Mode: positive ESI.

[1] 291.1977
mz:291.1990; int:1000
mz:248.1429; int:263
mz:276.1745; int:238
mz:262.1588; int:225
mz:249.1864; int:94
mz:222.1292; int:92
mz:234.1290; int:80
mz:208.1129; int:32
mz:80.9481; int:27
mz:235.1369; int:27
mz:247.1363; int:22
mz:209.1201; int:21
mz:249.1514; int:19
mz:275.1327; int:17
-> Mass differences fit C2H2O to 249.1864. Tentative formulas, best first: C15H31O3S+, score 0.16. Retention time: 336 s.

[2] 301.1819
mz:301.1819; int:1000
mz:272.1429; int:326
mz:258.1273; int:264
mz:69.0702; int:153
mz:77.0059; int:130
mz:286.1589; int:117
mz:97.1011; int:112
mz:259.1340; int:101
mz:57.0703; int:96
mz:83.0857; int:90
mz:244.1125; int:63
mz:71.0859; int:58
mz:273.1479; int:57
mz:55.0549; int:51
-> Mass differences fit C3H6 to 259.1340. Low-mass fragments fit 97.1011 C7H13+, 83.0857 C6H11+, 71.0859 C5H11+, 69.0702 C5H9+, 57.0703 C4H9+, 55.0549 C4H7+. Tentative formulas, best first: C16H29O3S+, score 0.20. Retention time: 333 s.

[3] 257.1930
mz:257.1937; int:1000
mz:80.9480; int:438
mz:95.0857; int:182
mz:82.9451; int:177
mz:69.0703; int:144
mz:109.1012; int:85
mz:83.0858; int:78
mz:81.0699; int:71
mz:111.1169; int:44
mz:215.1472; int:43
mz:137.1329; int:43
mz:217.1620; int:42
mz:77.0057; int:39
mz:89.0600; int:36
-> Low-mass fragments fit 137.1329 C10H17+, 111.1169 C8H15+, 109.1012 C8H13+, 95.0857 C7H11+, 83.0858 C6H11+, 81.0699 C6H9+, 69.0703 C5H9+. Retention time: 345 s.

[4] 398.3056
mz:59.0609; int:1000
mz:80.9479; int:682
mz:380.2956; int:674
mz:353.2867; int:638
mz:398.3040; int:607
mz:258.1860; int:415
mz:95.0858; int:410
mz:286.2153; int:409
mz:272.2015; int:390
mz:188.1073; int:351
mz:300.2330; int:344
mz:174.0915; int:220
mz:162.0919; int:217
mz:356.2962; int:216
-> Ion formula probably C26H40NO2+. Retention time: 338 s.
Peaks:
- 398.3040 precursor
- 380.2956 C26H38NO+
- 356.2962 C24H38NO+
- 353.2867 C25H37O+
- 300.2330 C20H30NO+
- 286.2153 C19H28NO+
- 272.2015 C18H26NO+
- 258.1860 C17H24NO+
- 188.1073 C12H14NO+
- 174.0915 C11H12NO+
- 162.0919 C10H12NO+
- 95.0858 C7H11+

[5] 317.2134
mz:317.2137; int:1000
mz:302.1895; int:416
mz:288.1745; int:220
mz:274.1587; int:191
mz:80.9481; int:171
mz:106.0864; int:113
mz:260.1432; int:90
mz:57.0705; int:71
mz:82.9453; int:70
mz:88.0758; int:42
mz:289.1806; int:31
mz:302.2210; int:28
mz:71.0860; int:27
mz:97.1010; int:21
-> Low-mass fragments fit 106.0864 C4H12NO2+, 97.1010 C7H13+, 88.0758 C4H10NO+, 71.0860 C5H11+, 57.0705 C4H9+. Retention time: 344 s.

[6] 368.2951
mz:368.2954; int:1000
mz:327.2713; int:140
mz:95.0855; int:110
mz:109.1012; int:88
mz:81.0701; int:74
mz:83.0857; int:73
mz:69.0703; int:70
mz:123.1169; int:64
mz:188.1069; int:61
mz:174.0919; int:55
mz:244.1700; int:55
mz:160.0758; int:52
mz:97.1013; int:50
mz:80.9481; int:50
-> Ion formula probably C25H38NO+. Retention time: 334 s.
Peaks:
- 368.2954 precursor
- 244.1700 C16H22NO+
- 188.1069 C12H14NO+
- 174.0919 C11H12NO+
- 160.0758 C10H10NO+
- 123.1169 C9H15+
- 109.1012 C8H13+
- 97.1013 C7H13+
- 95.0855 C7H11+
- 83.0857 C6H11+
- 81.0701 C6H9+
- 69.0703 C5H9+

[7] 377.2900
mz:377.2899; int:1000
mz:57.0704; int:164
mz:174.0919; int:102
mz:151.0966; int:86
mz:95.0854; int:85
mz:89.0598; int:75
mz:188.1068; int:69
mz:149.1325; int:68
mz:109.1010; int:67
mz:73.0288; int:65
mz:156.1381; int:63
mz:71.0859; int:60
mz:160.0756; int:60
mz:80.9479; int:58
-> Low-mass fragments fit 149.1325 C11H17+, 109.1010 C8H13+, 95.0854 C7H11+, 89.0598 C4H9O2+, 73.0288 C3H5O2+, 71.0859 C5H11+, 57.0704 C4H9+. Possible markers: 89.0598 (polyethylene glycol unit). Retention time: 340 s.

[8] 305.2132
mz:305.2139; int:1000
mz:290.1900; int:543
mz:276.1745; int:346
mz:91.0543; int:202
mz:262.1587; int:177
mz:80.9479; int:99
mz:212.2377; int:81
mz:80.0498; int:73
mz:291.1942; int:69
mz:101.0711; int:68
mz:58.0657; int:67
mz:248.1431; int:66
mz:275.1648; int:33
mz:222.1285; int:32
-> Low-mass fragments fit 101.0711 C4H9N2O+, 91.0543 C7H7+, 80.0498 C5H6N+, 58.0657 C3H8N+. Possible markers: 91.0543 (benzyl or tropylium). Retention time: 338 s.

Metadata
Source given for the study: environmental samples
MS platform: Q Exactive
Preparation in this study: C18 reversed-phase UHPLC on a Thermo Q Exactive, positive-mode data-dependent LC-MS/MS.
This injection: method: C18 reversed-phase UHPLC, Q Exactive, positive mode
Project: EMP 500 Metabolomics
